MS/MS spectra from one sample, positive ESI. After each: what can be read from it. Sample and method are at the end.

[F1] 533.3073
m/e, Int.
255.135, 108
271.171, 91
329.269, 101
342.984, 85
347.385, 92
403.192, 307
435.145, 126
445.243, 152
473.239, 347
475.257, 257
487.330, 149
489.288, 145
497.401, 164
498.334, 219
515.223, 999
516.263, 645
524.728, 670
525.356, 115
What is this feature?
Tentative composition C28H46NaO8+. This scan alone may not settle the call. RT 3.4 min.

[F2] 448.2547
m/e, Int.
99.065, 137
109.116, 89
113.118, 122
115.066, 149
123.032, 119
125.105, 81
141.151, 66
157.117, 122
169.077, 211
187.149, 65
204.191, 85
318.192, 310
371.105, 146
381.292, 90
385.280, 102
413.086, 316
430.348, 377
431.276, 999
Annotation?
Tentative composition C21H38NO9+. This scan alone may not settle the call. Some main peaks are unassigned, so the spectrum may be mixed. RT 3.5 min.

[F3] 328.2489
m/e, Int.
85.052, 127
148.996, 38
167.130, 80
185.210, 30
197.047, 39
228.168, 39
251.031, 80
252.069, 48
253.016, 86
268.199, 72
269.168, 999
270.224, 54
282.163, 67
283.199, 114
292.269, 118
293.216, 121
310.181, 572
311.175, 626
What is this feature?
Ion formula C18H34NO4+; adduct and structure open. This scan alone may not settle the call. RT 3.5 min.

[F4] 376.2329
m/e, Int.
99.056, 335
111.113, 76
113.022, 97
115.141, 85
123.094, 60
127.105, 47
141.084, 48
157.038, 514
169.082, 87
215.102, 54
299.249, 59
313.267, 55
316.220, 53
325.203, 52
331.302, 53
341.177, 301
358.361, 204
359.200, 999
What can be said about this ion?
Tentative composition C18H34NO7+. This scan alone may not settle the call. Some main peaks are unassigned, so the spectrum may be mixed. RT 3.6 min.

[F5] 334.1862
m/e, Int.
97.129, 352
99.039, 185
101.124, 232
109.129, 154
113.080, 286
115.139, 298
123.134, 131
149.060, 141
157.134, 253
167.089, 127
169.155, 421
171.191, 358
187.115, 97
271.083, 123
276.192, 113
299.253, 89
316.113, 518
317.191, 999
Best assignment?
Ion formula C15H28NO7+; adduct and structure open. This scan alone may not settle the call. RT 3.6 min.

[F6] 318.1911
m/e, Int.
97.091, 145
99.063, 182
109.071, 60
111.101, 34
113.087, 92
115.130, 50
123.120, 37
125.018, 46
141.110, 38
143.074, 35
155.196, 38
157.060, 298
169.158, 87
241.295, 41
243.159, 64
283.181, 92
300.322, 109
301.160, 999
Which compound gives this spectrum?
Tentative composition C15H28NO6+. This scan alone may not settle the call. Some main peaks are unassigned, so the spectrum may be mixed. RT 3.6 min.

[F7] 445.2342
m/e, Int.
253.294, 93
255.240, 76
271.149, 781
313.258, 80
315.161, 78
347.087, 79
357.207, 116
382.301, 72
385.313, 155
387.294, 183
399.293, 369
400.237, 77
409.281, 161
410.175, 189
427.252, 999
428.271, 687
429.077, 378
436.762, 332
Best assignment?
Tentative composition C25H29N6O2+. RT 3.6 min.

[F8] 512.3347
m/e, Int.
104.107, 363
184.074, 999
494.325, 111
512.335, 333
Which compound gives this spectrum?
Tentatively the lipid LPC 16:0;O (C24H50NO8P, [M+H]+). Estimated probability 0.99. RT 3.6 min.
Annotated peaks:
- m/z 104.107 C5H14NO+
- m/z 184.074 C5H15NO4P+
- m/z 494.325 C24H49NO7P+ (loss of H2O)
- m/z 512.335 C24H51NO8P+ (precursor)

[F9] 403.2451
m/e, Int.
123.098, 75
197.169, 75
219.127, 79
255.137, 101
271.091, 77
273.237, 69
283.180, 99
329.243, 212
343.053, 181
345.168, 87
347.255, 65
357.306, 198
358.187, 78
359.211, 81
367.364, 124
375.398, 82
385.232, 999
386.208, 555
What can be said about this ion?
Tentative composition C22H36NaO5+. RT 3.8 min.

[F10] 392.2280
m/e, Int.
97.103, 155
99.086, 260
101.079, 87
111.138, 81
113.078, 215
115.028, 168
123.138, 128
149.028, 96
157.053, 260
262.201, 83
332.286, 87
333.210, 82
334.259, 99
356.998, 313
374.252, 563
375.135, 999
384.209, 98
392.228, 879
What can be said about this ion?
Tentative composition C18H34NO8+. This scan alone may not settle the call. Some main peaks are unassigned, so the spectrum may be mixed. RT 3.8 min.

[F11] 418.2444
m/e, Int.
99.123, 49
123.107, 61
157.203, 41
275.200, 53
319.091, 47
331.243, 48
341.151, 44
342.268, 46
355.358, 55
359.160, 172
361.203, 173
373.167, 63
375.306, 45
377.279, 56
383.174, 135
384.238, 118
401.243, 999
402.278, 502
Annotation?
Tentative composition C20H36NO8+. This scan alone may not settle the call. RT 3.9 min.

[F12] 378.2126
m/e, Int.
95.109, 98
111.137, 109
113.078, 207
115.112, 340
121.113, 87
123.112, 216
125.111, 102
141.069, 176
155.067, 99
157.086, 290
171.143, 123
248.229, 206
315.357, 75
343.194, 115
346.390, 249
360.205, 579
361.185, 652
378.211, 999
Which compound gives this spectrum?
Tentative composition C17H32NO8+. This scan alone may not settle the call. RT 4.1 min.

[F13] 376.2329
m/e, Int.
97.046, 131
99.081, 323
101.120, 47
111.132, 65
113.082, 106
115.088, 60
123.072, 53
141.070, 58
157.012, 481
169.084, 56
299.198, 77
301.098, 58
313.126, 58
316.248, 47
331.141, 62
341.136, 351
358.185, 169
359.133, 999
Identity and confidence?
Low-mass fragments fit 141.070 C11H9+, 113.082 C4H9N4+, 99.081 C6H11O+. No formula scored well. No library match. RT 4.1 min.

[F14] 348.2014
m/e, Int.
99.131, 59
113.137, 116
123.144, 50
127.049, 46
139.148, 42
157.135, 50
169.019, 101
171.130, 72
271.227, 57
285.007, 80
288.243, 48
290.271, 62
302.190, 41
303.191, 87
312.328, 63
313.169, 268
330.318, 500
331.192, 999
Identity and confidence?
Tentative composition C16H30NO7+. This scan alone may not settle the call. RT 4.1 min.

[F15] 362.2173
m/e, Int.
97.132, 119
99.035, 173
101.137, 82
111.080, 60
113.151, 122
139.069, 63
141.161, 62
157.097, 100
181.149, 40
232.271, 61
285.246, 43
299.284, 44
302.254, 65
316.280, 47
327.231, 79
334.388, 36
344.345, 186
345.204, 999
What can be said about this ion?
Ion formula C17H32NO7+; adduct and structure open. This scan alone may not settle the call. Some main peaks are unassigned, so the spectrum may be mixed. RT 4.1 min.

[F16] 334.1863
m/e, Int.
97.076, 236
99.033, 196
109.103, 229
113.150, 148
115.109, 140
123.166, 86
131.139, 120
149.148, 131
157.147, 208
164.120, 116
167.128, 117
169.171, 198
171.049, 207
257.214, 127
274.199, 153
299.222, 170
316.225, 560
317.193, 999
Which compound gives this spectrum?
Ion formula C15H28NO7+; adduct and structure open. This scan alone may not settle the call. RT 4.1 min.

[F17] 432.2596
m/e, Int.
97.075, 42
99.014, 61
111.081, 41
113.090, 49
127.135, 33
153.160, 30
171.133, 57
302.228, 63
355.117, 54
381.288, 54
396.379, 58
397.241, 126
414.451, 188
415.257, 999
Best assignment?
Tentative composition C21H38NO8+. This scan alone may not settle the call. Estimated probability 0.76. RT 4.1 min.
Annotated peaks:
- m/z 111.081 C7H11O+
- m/z 415.257 C21H37NO7+•

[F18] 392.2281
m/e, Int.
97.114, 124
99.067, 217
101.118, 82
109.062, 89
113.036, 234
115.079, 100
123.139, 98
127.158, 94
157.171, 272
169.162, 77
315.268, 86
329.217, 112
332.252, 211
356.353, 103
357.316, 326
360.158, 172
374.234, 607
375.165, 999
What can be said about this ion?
Tentative composition C18H34NO8+. This scan alone may not settle the call. Some main peaks are unassigned, so the spectrum may be mixed. RT 4.2 min.

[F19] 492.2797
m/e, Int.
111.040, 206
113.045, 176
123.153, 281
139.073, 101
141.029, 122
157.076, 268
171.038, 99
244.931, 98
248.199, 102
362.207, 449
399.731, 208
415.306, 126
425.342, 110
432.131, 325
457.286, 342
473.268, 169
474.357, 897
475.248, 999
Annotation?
Ion formula C23H42NO10+; adduct and structure open. This scan alone may not settle the call. RT 4.3 min.

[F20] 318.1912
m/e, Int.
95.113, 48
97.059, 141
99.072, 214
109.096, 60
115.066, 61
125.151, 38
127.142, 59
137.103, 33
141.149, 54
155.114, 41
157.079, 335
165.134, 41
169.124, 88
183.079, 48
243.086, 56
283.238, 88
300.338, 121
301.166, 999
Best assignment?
C15H28NO6+; most likely C15H24O6 as [M+NH4]+. No structure assigned. This scan alone may not settle the call. Estimated probability 0.84. RT 4.3 min.
Annotated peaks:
- m/z 301.166 C15H25O6+ (loss of NH3)
Candidates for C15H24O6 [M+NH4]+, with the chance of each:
- 0.10 CC=COC1C(C2COC(C)(C)O2)OC2OC(C)(C)OC21
- 0.90 something else

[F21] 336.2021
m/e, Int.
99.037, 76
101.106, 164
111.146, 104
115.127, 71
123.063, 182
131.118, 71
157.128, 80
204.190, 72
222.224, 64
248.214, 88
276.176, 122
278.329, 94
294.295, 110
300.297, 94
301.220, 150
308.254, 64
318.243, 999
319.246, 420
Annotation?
Tentative composition C15H30NO7+. This ion alone may not settle the call. RT 4.3 min.

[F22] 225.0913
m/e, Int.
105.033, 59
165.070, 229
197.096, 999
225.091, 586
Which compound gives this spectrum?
[M+H-H2O]+ of C15H14O3; best candidate, uncertain: methyl 2-hydroxy-2,2-diphenylacetate, COC(=O)C(O)(c1ccccc1)c1ccccc1. Estimated probability 0.69. RT 4.4 min.
Annotated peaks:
- m/z 105.033 C7H5O+
- m/z 165.070 C13H9+ (loss of C2H4O2)
- m/z 197.096 C14H13O+ (loss of CO)
- m/z 225.091 C15H13O2+ (precursor)
Candidates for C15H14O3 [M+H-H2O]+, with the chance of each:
- 0.69 methyl 2-hydroxy-2,2-diphenylacetate, COC(=O)C(O)(c1ccccc1)c1ccccc1
- 0.31 something else

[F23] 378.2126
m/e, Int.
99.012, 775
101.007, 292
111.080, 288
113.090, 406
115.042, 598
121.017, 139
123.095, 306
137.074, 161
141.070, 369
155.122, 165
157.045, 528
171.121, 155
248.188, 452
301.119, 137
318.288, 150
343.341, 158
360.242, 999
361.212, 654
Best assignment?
Tentative composition C17H32NO8+. This scan alone may not settle the call. RT 4.4 min.

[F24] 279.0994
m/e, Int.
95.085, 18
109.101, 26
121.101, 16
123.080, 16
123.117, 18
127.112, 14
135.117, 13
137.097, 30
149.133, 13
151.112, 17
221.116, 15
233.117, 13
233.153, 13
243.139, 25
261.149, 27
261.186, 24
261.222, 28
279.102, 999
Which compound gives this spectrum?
Low-mass fragments fit 151.112 C10H15O+, 137.097 C9H13O+, 135.117 C10H15+, 127.112 C8H15O+, 123.117 C9H15+, 121.101 C9H13+, 109.101 C8H13+, 95.085 C7H11+. No formula scored well. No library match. RT 4.4 min.

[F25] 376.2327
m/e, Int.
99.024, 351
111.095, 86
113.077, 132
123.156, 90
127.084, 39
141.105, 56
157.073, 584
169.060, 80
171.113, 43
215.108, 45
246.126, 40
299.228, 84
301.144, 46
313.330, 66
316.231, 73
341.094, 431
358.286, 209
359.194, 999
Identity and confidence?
Tentative composition C18H34NO7+. This scan alone may not settle the call. RT 4.6 min.

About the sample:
Organism or sample type: Homo sapiens
Acquired on: LTQ Velos ETD
Material: blood plasma
Method: LC-MS/MS lipidomics positive mode
Clinical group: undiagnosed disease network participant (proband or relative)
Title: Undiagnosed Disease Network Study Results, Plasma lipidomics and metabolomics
